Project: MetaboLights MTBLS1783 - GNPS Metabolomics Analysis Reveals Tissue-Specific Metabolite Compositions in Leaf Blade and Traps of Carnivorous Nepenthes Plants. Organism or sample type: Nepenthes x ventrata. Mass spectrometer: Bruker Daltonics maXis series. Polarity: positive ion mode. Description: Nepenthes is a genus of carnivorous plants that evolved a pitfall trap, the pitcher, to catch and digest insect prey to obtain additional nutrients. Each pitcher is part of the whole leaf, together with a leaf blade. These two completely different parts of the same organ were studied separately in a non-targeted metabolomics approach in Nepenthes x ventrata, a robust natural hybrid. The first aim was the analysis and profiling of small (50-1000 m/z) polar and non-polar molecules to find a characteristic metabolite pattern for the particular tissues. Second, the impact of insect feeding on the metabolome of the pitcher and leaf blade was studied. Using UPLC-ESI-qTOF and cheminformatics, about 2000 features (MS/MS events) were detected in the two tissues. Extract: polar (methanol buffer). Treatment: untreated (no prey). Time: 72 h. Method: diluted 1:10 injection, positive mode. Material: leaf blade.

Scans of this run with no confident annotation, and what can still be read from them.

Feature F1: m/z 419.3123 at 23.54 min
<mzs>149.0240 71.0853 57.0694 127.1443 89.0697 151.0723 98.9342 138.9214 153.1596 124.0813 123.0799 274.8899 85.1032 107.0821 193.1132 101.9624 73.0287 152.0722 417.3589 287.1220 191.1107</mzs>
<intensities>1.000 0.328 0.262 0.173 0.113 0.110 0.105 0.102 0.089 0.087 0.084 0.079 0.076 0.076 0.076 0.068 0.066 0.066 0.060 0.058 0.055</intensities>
<assignment>"C8H5O3+" "C5H11+" "C4H9+" "" "" "" "" "" "" "" "C8H11O+" "" "" "" "" "" "C3H5O2+" "" "" "" ""</assignment>
ID: Likely formula C26H42O4 ([M+H]+, ion C26H43O4+). Likely class: Benzene and substituted derivatives. Confidence 0.82.
Candidates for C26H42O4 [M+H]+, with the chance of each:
- Diisononyl phthalate, CC(C)CCCCCCOC(=O)c1ccccc1C(=O)OCCCCCCC(C)C, p=0.23
- Octyl decyl phthalate, CCCCCCCCCCOC(=O)c1ccccc1C(=O)OCCCCCCCC, p=0.05
- Dinonyl phthalate, CCCCCCCCCOC(=O)c1ccccc1C(=O)OCCCCCCCCC, p=0.04
- other, p=0.68

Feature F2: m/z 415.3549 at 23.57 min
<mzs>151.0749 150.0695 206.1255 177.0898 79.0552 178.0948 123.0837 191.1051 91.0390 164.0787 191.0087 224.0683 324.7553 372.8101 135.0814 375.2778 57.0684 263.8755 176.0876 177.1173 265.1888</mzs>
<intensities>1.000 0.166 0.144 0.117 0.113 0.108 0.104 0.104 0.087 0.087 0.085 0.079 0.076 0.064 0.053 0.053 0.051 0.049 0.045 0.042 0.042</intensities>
<assignment>"C9H11O2+" "" "" "C11H13O2+" "C6H7+" "" "" "C12H15O2+" "" "" "" "" "" "" "C9H11O+" "" "" "" "" "" ""</assignment>
ID: Best ion formula, uncertain: C28H47O2+. Likely class: Prenol lipids. Confidence 0.74.
Candidates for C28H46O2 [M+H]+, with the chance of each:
- CC(C)=CCCC(C)CCCC(C)CCCC1(C)CCc2cc(O)c(C)c(C)c2O1, p=0.13
- CC(=CCCC(C)CCCC1(C)CCc2c(C)c(O)cc(C)c2O1)CCCC(C)C, p=0.10
- CC(=CCCC1(C)CCc2cc(O)c(C)c(C)c2O1)CCCC(C)CCCC(C)C, p=0.10
- CC(=CCCC(C)CCCC1(C)CCc2cc(O)c(C)c(C)c2O1)CCCC(C)C, p=0.09
- CC(C)=CCCC(C)CCCC(C)CCCC1(C)CCc2c(C)c(O)cc(C)c2O1, p=0.05
- other, p=0.53

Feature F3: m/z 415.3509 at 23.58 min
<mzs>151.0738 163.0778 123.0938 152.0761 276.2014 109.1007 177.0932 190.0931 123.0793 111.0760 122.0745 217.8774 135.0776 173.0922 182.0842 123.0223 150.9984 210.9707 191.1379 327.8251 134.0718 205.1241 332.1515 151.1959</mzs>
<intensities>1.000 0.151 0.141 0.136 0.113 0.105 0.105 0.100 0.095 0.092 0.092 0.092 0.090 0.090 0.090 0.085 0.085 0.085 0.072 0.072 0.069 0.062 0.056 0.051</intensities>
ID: By mass alone: 109.1007 C8H13+. Candidate ion formulas, none certain: C23H47N2O4+ 0.21.

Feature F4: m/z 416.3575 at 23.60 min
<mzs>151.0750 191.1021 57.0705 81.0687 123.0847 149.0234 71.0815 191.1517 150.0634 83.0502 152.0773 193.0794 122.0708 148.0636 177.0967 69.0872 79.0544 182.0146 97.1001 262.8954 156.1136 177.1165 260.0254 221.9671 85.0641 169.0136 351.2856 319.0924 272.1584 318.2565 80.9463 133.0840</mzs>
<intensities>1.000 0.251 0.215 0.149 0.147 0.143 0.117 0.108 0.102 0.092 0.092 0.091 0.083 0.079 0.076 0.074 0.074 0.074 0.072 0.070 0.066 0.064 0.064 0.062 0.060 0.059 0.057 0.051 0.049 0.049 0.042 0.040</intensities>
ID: Best ion formula, uncertain: C28H47O2+. What was isolated is the M+1 isotope of that ion. Confidence 0.69.

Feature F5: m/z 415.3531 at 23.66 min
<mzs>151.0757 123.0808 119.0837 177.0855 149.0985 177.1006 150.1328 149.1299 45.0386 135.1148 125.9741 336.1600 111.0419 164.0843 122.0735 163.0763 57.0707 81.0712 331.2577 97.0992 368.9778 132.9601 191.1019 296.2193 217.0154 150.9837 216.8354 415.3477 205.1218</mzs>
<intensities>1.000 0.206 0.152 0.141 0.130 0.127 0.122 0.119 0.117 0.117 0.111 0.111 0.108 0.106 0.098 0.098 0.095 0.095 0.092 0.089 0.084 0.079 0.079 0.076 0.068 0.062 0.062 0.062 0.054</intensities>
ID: Best ion formula, uncertain: C28H47O2+. A better scan would help confirm this. Much of the strong signal is not assigned to this ion.

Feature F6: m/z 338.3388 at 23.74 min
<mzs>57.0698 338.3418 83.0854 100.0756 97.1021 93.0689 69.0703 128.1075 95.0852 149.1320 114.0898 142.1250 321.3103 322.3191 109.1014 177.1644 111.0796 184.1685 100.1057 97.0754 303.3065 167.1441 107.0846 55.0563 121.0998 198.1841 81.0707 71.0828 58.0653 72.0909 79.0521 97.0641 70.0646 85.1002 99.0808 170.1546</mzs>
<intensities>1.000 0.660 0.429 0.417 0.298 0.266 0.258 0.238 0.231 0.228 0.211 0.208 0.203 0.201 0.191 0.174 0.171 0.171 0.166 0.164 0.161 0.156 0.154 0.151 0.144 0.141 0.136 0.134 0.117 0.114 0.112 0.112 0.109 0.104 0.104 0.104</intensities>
<assignment>"C4H9+" "precursor" "C6H11+" "C5H10NO+" "C7H13+" "C7H9+" "C5H9+" "C7H14NO+" "C7H11+" "C11H17+" "" "" "" "" "C8H13+" "C13H21+" "C7H11O+" "C11H22NO+" "" "" "" "" "C8H11+" "" "C9H13+" "C12H24NO+" "C6H9+" "" "C3H8N+" "" "" "C6H9O+" "C4H8N+" "C6H13+" "C6H11O+" "C10H20NO+"</assignment>
ID: A weak lead: FA 22:1 amide, C22H43NO, [M+H]+. Confidence 0.64.

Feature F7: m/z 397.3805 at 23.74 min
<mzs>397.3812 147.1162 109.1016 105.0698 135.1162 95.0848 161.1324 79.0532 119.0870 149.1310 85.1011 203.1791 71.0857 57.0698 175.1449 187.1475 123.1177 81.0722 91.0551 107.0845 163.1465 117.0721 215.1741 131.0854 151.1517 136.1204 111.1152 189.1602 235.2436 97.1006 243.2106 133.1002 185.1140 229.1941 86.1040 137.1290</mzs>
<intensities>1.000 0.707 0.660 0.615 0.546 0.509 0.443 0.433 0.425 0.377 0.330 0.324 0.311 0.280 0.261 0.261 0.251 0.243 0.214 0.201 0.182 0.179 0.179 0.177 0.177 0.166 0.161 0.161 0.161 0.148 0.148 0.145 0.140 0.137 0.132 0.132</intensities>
<assignment>"precursor" "C11H15+" "C8H13+" "C8H9+" "C10H15+" "C7H11+" "C12H17+" "C6H7+" "" "C11H17+" "C6H13+" "C15H23+" "C5H11+" "C4H9+" "" "C14H19+" "C9H15+" "" "C7H7+" "C8H11+" "" "" "" "C10H11+" "" "" "" "" "" "C7H13+" "C18H27+" "C10H13+" "" "C17H25+" "" ""</assignment>
ID: Best ion formula, uncertain: C29H49+. Confidence 0.85.

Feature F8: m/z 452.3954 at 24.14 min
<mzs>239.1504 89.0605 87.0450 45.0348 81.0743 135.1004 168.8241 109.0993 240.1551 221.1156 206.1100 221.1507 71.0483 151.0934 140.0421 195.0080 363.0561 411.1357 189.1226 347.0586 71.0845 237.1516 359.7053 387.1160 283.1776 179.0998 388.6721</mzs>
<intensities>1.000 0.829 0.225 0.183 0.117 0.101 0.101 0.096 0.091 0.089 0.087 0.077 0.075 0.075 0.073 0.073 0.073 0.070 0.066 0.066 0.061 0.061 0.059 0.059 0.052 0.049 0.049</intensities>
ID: Best ion formula, uncertain: C24H54NO6+. A better scan would help confirm this.

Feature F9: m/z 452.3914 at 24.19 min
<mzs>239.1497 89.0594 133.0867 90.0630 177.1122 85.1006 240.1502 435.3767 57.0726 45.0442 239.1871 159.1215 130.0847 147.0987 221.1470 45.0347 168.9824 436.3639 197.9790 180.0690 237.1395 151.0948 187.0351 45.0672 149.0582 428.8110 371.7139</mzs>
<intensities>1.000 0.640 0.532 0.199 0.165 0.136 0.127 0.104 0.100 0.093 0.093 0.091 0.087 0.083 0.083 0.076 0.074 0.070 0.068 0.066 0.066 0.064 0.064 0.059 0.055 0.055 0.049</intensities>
<assignment>"C10H23O6+" "" "" "" "" "C6H13+" "" "" "" "" "" "" "" "" "" "C2H5O+" "" "C23H50NO6+" "" "" "" "" "" "" "" "" ""</assignment>
ID: Likely formula C24H50O6 ([M+NH4]+, ion C24H54NO6+). Likely class: Organooxygen compounds. Confidence 0.90.
Candidates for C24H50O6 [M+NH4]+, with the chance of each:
- CCCCCCCCCCCCCCOCCOCCOCCOCCOCCO, p=0.30
- CCCCCCCCCCCCC(C)OCCOCCOCCOCCOCCO (in silico), p=0.06
- CCCCCCCCCCCC(CC)OCCOCCOCCOCCOCCO (in silico), p=0.03
- other, p=0.61

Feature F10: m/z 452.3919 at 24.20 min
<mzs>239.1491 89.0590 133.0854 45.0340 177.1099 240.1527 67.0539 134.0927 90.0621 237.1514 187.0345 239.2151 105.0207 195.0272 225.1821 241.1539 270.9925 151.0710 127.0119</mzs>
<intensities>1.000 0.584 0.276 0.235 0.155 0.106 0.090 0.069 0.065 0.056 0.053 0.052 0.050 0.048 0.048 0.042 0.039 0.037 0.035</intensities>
<assignment>"C10H23O6+" "" "" "C2H5O+" "" "" "C5H7+" "" "" "" "" "" "" "" "" "" "" "" ""</assignment>
ID: Best ion formula, uncertain: C24H54NO6+. A better scan would help confirm this. Confidence 0.73.
Candidates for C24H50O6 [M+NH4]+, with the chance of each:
- CCCCCCCCCCCCCCOCCOCCOCCOCCOCCO, p=0.27
- CCCCCCCOCCOCCOCCOCCOCCOCCCCCCC, p=0.06
- other, p=0.67

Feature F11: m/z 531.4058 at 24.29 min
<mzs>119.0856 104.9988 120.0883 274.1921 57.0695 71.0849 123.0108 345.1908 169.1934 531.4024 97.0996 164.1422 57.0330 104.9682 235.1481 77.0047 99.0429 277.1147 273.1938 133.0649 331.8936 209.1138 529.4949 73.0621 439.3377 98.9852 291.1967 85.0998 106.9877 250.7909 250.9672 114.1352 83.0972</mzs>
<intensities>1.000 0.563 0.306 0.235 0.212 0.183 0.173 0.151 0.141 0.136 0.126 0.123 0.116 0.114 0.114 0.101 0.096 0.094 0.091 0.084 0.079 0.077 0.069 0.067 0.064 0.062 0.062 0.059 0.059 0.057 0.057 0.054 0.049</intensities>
<assignment>"C9H11+" "" "" "C18H26O2+•" "C4H9+" "C5H11+" "C3H7O3S+" "" "C12H25+" "precursor" "" "" "C3H5O+" "" "" "C2H5OS+" "C5H7O2+" "" "" "C9H9O+" "" "" "" "" "C26H47O5+" "" "" "C6H13+" "" "" "" "" ""</assignment>
ID: [M+H]+ of C30H58O5S; probably Didodecyl 3,3'-sulphinylbispropionate, CCCCCCCCCCCCOC(=O)CC[S+]([O-])CCC(=O)OCCCCCCCCCCCC or a near isomer. Confidence 0.70.
Candidates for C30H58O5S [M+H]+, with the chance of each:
- Didodecyl 3,3'-sulphinylbispropionate, CCCCCCCCCCCCOC(=O)CC[S+]([O-])CCC(=O)OCCCCCCCCCCCC, p=0.70
- other, p=0.30

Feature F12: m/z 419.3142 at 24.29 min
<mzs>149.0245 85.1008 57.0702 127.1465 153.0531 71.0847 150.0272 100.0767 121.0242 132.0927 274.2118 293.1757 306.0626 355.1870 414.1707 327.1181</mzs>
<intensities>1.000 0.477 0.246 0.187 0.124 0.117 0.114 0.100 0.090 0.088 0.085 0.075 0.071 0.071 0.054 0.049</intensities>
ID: Composition C26H43O4+; not identified further. A better scan would help confirm this.

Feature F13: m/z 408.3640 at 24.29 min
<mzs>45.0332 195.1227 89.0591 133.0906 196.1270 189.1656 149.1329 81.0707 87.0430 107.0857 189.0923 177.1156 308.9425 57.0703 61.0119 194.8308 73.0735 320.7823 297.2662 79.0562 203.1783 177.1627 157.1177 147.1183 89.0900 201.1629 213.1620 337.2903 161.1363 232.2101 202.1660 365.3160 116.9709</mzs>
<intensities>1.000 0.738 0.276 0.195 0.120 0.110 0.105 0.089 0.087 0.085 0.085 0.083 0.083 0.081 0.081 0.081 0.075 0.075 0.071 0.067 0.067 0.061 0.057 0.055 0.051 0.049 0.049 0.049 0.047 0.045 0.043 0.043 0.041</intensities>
<assignment>"C2H5O+" "C8H19O5+" "" "" "" "" "C11H17+" "C6H9+" "C4H7O2+" "C8H11+" "" "" "" "C4H9+" "" "" "" "" "" "" "C15H23+" "C13H21+" "" "" "" "C15H21+" "" "" "" "" "" "" ""</assignment>
ID: Tentatively 2-[2-[2-(2-tetradecoxyethoxy)ethoxy]ethoxy]ethanol, CCCCCCCCCCCCCCOCCOCCOCCOCCO or a related isomer (C22H46O5, [M+NH4]+). Likely class: Organooxygen compounds. A better scan would help confirm this. Confidence 0.52.
Candidates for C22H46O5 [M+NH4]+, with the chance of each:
- 2-[2-[2-(2-tetradecoxyethoxy)ethoxy]ethoxy]ethanol, CCCCCCCCCCCCCCOCCOCCOCCOCCO, p=0.52
- other, p=0.48

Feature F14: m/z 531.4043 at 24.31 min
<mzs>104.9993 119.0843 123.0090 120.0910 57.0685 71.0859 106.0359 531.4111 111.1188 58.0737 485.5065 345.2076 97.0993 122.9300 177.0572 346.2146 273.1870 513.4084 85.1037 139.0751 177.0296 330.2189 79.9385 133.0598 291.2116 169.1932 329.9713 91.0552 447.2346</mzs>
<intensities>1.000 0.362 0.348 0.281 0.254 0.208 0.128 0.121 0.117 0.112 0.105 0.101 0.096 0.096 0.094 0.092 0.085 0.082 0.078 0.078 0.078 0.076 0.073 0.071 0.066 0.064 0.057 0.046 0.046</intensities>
<assignment>"C3H5O2S+" "C9H11+" "" "" "" "C5H11+" "" "precursor" "" "" "" "C18H33O4S+" "" "" "C7H13O3S+" "" "C15H29O2S+" "" "" "C8H11O2+" "" "" "" "" "" "" "" "C7H7+" ""</assignment>
ID: [M+H]+ of C30H58O5S; probably CCCCCCCCCCCCOC(=O)CCSCCC(=O)OCCCCCCC(O)CCCCC or a near isomer. Likely class: Carboxylic acids and derivatives. Confidence 0.74.
Candidates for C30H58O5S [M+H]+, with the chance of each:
- Didodecyl 3,3'-sulphinylbispropionate, CCCCCCCCCCCCOC(=O)CC[S+]([O-])CCC(=O)OCCCCCCCCCCCC, p=0.30
- CCCCCCCCCCCCOC(=O)CCSCCC(=O)OCCCCCCC(O)CCCCC, p=0.07
- other, p=0.63

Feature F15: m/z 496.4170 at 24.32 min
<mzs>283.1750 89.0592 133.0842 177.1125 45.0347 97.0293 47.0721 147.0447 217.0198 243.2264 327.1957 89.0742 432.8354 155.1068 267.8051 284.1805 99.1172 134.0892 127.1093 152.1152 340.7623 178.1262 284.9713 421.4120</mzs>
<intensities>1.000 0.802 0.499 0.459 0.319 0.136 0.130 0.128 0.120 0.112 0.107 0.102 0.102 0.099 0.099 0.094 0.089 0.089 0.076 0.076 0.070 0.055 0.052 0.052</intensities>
<assignment>"C12H27O7+" "" "" "" "" "C5H5O2+" "" "" "" "" "" "" "" "C9H15O2+" "" "" "C7H15+" "" "" "" "" "" "" ""</assignment>
ID: Likely formula C26H54O7 ([M+NH4]+, ion C26H58NO7+). A better scan would help confirm this. Confidence 0.85.
Candidates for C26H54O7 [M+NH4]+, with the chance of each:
- 3,6,9,12,15,18-Hexaoxadotriacontan-1-ol, CCCCCCCCCCCCCCOCCOCCOCCOCCOCCOCCO, p=0.28
- CCCCCCCCCCCCC(C)OCCOCCOCCOCCOCCOCCO (in silico), p=0.05
- other, p=0.67

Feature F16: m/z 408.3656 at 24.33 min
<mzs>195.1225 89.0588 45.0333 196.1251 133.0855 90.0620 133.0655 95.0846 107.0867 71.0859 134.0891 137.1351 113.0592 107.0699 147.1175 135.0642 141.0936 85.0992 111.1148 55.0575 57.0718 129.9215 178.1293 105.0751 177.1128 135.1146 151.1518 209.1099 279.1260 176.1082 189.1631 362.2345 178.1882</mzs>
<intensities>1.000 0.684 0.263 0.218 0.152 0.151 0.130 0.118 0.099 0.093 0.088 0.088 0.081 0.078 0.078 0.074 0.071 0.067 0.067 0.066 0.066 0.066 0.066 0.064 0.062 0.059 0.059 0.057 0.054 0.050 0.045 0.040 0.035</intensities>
<assignment>"C8H19O5+" "" "C2H5O+" "" "" "" "" "C7H11+" "" "C5H11+" "" "" "C6H9O2+" "C4H11O3+" "C11H15+" "C5H11O4+" "" "" "" "" "" "" "" "" "" "" "" "" "" "" "C14H21+" "" ""</assignment>
ID: Likely formula C22H46O5 ([M+NH4]+, ion C22H50NO5+). Likely class: Organooxygen compounds. A better scan would help confirm this. Confidence 0.79.
Candidates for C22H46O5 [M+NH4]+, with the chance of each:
- 2-[2-[2-(2-tetradecoxyethoxy)ethoxy]ethoxy]ethanol, CCCCCCCCCCCCCCOCCOCCOCCOCCO, p=0.24
- other, p=0.76
